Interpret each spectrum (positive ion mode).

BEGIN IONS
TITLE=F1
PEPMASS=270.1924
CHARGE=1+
242.198 999 C11H24N5O+
157.109 832 C6H13N4O+
70.065 634 C4H8N+
112.087 476 C5H10N3+
270.192 300 precursor
183.149 275 C10H19N2O+
225.172 231 C11H21N4O+
211.144 94 C11H19N2O2+
60.056 68
113.071 61 C5H9N2O+
103.930 43
END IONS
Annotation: Ion formula probably C12H24N5O2+. Class: Carboxylic acids and derivatives. Confidence 0.83. tR 122 s.
Chance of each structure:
  cyclo(L-Leu-Arg), CC(C)CC1NC(=O)C(CCCNC(=N)N)NC1=O as [M+H]+, p=0.08
  CCC(C)C(NC(=O)C(N)CCCN=C(N)N)C(=O)O as [M+H-H2O]+, p=0.05
  not listed, p=0.87

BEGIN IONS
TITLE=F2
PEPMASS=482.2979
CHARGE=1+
70.065 999 C4H8N+
169.133 376 C9H17N2O+
197.128 328 C10H17N2O2+
72.081 216 C4H10N+
383.228 211 C18H31N4O5+
286.176 99 C13H24N3O4+
110.072 96 C5H8N3+
84.081 93 C5H10N+
86.096 82 C5H12N+
129.103 69 C6H13N2O+
126.055 68 C6H8NO2+
440.183 50
212.015 50
316.667 50
84.045 47 C4H6NO+
243.817 46
END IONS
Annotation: Ion C23H40N5O6+, likely [M+H]+ of C23H39N5O6; structure open. Class: Polypeptides. Confidence 0.90. tR 142 s.
Chance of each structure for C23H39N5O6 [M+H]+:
  CC(NC(=O)C(NC(=O)C1CCCN1C(=O)C1CCCN1C(=O)C(N)C(C)C)C(C)C)C(=O)O (in silico), p=0.17
  not listed, p=0.83

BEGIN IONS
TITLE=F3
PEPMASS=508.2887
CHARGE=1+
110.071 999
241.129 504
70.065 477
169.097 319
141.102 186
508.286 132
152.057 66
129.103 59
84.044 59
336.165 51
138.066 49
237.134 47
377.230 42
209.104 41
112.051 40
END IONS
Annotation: Fragments with one fitting formula: 169.097 C8H13N2O2+, 141.102 C7H13N2O+, 129.103 C6H13N2O+, 110.071 C5H8N3+, 84.044 C4H6NO+, 70.065 C4H8N+. Possible markers: 110.071 (histidine immonium), 70.065 (proline immonium). No formula scored well. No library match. tR 154 s.

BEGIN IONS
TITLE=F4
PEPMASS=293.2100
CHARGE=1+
293.210 999 precursor
275.201 114 C18H27O2+
95.049 104 C6H7O+
163.112 103 C11H15O+
95.086 92 C7H11+
105.070 80 C8H9+
123.080 76 C8H11O+
126.088 56
152.034 55
113.019 51
END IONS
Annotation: Ion formula probably C18H29O3+. A better scan would help confirm this. Confidence 0.84. tR 248 s.

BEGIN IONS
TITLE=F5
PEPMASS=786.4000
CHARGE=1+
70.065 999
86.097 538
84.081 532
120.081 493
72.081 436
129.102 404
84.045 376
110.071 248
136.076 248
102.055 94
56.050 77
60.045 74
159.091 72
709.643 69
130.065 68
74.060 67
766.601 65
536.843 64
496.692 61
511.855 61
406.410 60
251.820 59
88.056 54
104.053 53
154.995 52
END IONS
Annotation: Fragments with one fitting formula: 159.091 C10H11N2+, 136.076 C8H10NO+, 130.065 C9H8N+, 120.081 C8H10N+, 110.071 C5H8N3+, 102.055 C4H8NO2+, 86.097 C5H12N+, 84.081 C5H10N+, 84.045 C4H6NO+, 74.060 C3H8NO+, 72.081 C4H10N+, 70.065 C4H8N+, 60.045 C2H6NO+, 56.050 C3H6N+. Possible markers: 136.076 (tyrosine immonium), 120.081 (phenylalanine immonium), 110.071 (histidine immonium). No formula scored well. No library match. tR 249 s.

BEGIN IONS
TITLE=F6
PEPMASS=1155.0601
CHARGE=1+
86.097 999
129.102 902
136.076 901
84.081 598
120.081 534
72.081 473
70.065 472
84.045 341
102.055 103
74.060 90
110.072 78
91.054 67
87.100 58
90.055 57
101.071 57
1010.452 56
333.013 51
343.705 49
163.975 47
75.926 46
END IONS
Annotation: Fragments with one fitting formula: 136.076 C8H10NO+, 129.102 C6H13N2O+, 120.081 C8H10N+, 102.055 C4H8NO2+, 101.071 C4H9N2O+, 91.054 C7H7+, 90.055 C3H8NO2+, 86.097 C5H12N+, 84.081 C5H10N+, 84.045 C4H6NO+, 74.060 C3H8NO+, 72.081 C4H10N+, 70.065 C4H8N+. Possible markers: 136.076 (tyrosine immonium), 120.081 (phenylalanine immonium), 86.097 (leucine or isoleucine immonium). No formula scored well. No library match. tR 263 s.

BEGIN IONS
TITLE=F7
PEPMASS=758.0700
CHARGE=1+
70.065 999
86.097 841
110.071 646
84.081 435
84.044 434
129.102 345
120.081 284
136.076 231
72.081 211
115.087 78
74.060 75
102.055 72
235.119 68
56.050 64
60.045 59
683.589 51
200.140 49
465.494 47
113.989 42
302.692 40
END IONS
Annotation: Fragments with one fitting formula: 136.076 C8H10NO+, 129.102 C6H13N2O+, 120.081 C8H10N+, 115.087 C5H11N2O+, 110.071 C5H8N3+, 102.055 C4H8NO2+, 86.097 C5H12N+, 84.081 C5H10N+, 84.044 C4H6NO+, 74.060 C3H8NO+, 72.081 C4H10N+, 70.065 C4H8N+, 60.045 C2H6NO+, 56.050 C3H6N+. Possible markers: 136.076 (tyrosine immonium), 120.081 (phenylalanine immonium), 110.071 (histidine immonium). No formula scored well. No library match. tR 275 s.

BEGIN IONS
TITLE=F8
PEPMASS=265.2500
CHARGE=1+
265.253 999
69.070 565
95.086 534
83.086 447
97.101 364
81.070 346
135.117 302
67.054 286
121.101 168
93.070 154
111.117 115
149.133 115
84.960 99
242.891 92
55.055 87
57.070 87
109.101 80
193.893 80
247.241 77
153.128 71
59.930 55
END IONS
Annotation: Fragments with one fitting formula: 57.070 C4H9+, 55.055 C4H7+. Tentative formulas, best first: C16H34NaO+, score 0.15. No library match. tR 382 s.

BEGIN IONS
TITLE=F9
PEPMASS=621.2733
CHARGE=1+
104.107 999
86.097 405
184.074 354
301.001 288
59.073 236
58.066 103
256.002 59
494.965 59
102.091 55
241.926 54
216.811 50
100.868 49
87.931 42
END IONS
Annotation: Fragments with one fitting formula: 104.107 C5H14NO+, 102.091 C5H12NO+, 86.097 C5H12N+, 58.066 C3H8N+. Possible markers: 104.107 (choline). No formula scored well. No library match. tR 384 s.

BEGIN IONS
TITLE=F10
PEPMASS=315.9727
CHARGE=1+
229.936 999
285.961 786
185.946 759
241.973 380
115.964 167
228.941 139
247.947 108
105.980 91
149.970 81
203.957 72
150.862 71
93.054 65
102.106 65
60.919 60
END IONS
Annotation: Likely inorganic or metal-containing ion. Confidence 0.80. tR 406 s.

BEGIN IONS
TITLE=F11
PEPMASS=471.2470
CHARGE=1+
471.248 999 precursor
134.982 691 CH5NaO4P+
85.028 552 C4H5O2+
337.273 143
95.085 134 C7H11+
209.018 83 C4H11NaO6P+
357.732 73
105.070 70 C8H9+
60.081 65
81.070 61 C6H9+
272.893 56
73.930 48
END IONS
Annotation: Ion formula probably C22H41NaO7P+. A better scan would help confirm this. Confidence 0.71. tR 408 s.
Chance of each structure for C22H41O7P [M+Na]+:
  CCCCCC=CCC=CCCCCCCCC(=O)OCC(O)COP(=O)(O)OC, p=0.35
  not listed, p=0.65

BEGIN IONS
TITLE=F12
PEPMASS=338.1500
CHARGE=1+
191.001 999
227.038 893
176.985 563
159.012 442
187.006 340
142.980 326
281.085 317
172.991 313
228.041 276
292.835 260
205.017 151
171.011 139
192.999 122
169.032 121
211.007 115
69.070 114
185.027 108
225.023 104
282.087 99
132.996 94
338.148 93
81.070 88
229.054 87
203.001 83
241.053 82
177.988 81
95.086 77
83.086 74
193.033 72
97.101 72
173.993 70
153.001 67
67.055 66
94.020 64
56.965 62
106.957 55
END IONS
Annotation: Fragments with one fitting formula: 97.101 C7H13+, 95.086 C7H11+, 83.086 C6H11+, 81.070 C6H9+, 69.070 C5H9+, 67.055 C5H7+. No formula scored well. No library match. tR 449 s.

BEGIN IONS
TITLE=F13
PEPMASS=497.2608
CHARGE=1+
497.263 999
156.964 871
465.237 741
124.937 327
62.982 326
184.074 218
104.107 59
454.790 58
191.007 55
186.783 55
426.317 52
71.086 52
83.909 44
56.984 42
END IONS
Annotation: Fragments with one fitting formula: 104.107 C5H14NO+, 71.086 C5H11+. No formula scored well. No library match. tR 499 s.

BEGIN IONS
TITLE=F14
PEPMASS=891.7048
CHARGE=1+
317.209 999 C18H30NaO3+
67.055 193 C5H7+
81.070 132 C6H9+
93.070 97 C7H9+
95.086 97 C7H11+
318.213 95
109.101 93 C8H13+
69.070 57 C5H9+
79.054 47 C6H7+
891.711 46 precursor
121.101 43 C9H13+
57.070 42 C4H9+
71.086 41 C5H11+
END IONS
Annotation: Ion formula probably C55H96NaO7+. tR 649 s.

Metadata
Sample origin: Mus musculus
MS platform: Q Exactive
Preparation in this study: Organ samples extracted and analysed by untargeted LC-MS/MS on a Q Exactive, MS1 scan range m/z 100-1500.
Sample metadata: sex: female
Dataset: ABX 3D Mouse Plates 22-28
Accession: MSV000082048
